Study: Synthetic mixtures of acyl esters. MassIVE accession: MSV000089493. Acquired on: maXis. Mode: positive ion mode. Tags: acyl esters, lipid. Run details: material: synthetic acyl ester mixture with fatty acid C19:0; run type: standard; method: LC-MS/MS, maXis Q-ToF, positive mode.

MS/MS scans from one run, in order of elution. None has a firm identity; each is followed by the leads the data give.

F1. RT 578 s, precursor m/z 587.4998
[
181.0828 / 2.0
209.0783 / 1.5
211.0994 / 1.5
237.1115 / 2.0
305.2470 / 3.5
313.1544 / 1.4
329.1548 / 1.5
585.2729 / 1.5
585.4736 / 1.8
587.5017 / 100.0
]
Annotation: Best ion formula, uncertain: C36H68NaO4+. A better scan would help confirm this.

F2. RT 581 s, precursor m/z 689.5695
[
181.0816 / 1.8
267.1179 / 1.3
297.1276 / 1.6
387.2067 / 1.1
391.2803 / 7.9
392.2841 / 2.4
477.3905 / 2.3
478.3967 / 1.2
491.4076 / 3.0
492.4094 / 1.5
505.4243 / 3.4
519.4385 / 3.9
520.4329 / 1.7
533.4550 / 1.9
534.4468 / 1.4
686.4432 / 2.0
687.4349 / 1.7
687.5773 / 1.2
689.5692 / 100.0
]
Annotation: Best ion formula, uncertain: C43H77O6+. A better scan would help confirm this.

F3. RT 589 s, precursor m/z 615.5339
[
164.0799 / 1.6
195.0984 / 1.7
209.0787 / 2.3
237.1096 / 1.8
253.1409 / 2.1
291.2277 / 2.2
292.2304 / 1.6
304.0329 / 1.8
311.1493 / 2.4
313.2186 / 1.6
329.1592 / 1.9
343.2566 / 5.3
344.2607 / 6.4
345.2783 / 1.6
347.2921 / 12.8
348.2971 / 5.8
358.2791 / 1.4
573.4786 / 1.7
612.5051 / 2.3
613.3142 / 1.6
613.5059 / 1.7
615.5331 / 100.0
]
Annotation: Best ion formula, uncertain: C38H72NaO4+. This ion alone may not settle the call.

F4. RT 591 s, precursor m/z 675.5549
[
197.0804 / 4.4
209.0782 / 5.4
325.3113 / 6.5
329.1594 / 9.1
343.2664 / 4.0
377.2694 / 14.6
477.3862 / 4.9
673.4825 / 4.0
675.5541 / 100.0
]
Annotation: Best ion formula, uncertain: C42H75O6+.

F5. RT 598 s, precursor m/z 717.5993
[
237.1082 / 3.2 C11H18NaO4+
255.1222 / 3.8 C13H19O5+
561.4822 / 22.7 C34H66NaO4+ loss of C9H16O2
562.4897 / 10.0
575.4966 / 6.0
576.5077 / 4.3
717.5995 / 100.0 C43H82NaO6+ precursor
]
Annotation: Best ion formula, uncertain: C43H82NaO6+.

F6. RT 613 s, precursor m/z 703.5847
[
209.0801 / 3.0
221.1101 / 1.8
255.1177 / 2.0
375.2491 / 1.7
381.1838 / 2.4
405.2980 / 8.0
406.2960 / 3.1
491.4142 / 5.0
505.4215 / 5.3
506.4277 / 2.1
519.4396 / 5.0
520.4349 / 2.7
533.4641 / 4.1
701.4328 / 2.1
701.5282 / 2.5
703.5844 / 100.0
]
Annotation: Best ion formula, uncertain: C42H80NaO6+. A better scan would help confirm this.

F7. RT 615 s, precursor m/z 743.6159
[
181.0856 / 12.9 C10H13O3+
183.0648 / 5.4 C9H11O4+
195.0988 / 9.0 C9H16NaO3+
221.1151 / 7.0 C11H18NaO3+
223.0945 / 6.7 C10H16NaO4+
237.1040 / 7.3
251.1223 / 6.5
303.2291 / 5.4 C18H32NaO2+
313.1591 / 6.0
399.1988 / 5.6
445.3298 / 15.9 C26H46NaO4+
446.3296 / 10.2
601.5135 / 22.0 C37H70NaO4+ loss of C8H14O2
602.5256 / 8.0
741.4328 / 11.0
743.6152 / 100.0 C45H84NaO6+ precursor
]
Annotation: Best ion formula, uncertain: C45H84NaO6+.

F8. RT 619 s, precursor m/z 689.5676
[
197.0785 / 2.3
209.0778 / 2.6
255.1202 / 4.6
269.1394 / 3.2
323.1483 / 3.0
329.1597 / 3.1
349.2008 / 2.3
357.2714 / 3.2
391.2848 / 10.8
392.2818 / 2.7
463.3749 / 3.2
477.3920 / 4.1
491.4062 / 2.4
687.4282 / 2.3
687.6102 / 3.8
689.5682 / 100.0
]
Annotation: Best ion formula, uncertain: C41H78NaO6+. A better scan would help confirm this.

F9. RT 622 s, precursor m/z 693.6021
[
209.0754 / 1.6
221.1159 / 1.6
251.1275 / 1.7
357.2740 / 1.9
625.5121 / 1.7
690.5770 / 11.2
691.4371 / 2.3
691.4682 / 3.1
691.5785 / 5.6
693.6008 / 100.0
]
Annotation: Best ion formula, uncertain: C43H81O6+. This ion alone may not settle the call.

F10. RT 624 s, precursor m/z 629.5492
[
177.0876 / 4.2 C9H14NaO2+
193.0813 / 3.5
195.1019 / 3.5 C11H15O3+
197.0774 / 6.4 C8H14NaO4+
209.0794 / 3.8
253.1051 / 4.1
323.1488 / 4.5
329.1592 / 5.3
340.1782 / 3.5
347.2939 / 13.6 C23H39O2+
357.2751 / 3.5 C22H38NaO2+
361.3067 / 4.0 C22H42NaO2+
587.4854 / 3.4
629.5502 / 100.0 C39H74NaO4+ precursor
]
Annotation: Best ion formula, uncertain: C39H74NaO4+. This ion alone may not settle the call.

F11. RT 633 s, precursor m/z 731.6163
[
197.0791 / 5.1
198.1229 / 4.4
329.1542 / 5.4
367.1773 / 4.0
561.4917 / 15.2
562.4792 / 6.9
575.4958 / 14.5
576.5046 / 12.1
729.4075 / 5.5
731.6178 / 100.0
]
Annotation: Best ion formula, uncertain: C44H84NaO6+. A better scan would help confirm this.

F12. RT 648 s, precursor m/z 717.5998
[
197.0787 / 2.2 C8H14NaO4+
329.1545 / 2.5
419.3153 / 6.2
463.3822 / 3.0
505.4211 / 4.8 C30H58NaO4+
519.4420 / 2.2 C33H59O4+ loss of C10H23NaO2
533.4543 / 3.3
717.5988 / 100.0 C43H82NaO6+ precursor
]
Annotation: Best ion formula, uncertain: C43H82NaO6+.

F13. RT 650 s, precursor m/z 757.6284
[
209.0794 / 4.9 C11H13O4+
223.0917 / 5.9
267.1289 / 5.7
281.1333 / 5.0
311.1477 / 5.3
385.1841 / 5.7
459.3441 / 16.5 C27H48NaO4+
460.3472 / 5.1
470.4425 / 8.0
601.5172 / 14.8
602.5236 / 10.3
755.3818 / 5.2
757.6312 / 100.0 C46H86NaO6+ precursor
]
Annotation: Best ion formula, uncertain: C46H86NaO6+.

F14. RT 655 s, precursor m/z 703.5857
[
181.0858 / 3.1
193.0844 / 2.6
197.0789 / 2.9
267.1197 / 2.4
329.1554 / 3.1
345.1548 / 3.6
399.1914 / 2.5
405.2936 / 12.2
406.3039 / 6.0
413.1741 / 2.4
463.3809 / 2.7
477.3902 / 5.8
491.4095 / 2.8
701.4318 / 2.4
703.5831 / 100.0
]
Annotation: Best ion formula, uncertain: C42H80NaO6+.

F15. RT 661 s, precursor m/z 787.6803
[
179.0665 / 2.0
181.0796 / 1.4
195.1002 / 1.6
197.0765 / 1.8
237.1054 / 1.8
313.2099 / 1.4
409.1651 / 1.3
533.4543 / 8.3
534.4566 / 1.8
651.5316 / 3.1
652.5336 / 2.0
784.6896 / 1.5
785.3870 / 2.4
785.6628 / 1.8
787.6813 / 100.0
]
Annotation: Best ion formula, uncertain: C50H91O6+.

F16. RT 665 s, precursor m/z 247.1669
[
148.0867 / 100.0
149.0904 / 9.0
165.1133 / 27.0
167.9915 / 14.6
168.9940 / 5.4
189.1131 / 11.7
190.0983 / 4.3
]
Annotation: Formula candidates: C12H19N6+ 0.65. If C12H19N6+: main product ions: 189.1131 C10H13N4+, 165.1133 C8H13N4+, 148.0867 C8H10N3+. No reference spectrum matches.

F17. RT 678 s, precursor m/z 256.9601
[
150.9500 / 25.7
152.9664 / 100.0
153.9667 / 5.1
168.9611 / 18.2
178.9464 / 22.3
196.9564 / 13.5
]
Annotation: Likely inorganic or metal-containing ion.

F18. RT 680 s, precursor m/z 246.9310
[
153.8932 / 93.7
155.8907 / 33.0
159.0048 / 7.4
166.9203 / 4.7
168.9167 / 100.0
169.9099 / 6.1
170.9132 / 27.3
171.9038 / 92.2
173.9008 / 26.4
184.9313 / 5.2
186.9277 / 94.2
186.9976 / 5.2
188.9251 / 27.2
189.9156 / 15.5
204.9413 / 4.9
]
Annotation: Likely inorganic or metal-containing ion.

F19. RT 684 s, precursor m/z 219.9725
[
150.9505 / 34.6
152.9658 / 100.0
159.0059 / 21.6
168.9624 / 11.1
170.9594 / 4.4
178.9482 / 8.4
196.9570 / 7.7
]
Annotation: Likely inorganic or metal-containing ion.

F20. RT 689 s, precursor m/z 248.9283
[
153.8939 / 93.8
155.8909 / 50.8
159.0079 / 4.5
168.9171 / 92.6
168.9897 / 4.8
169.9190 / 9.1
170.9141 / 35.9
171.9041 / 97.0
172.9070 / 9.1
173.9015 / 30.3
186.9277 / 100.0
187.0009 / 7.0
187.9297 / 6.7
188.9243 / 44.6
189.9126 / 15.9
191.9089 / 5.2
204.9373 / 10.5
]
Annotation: Likely inorganic or metal-containing ion.

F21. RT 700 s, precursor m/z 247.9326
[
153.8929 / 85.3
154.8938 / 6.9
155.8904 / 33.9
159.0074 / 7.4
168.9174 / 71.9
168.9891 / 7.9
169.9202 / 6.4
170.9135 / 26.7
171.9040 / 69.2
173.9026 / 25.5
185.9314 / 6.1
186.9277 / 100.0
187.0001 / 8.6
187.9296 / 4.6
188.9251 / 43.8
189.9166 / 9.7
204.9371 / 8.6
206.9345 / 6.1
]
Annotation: Likely inorganic or metal-containing ion.
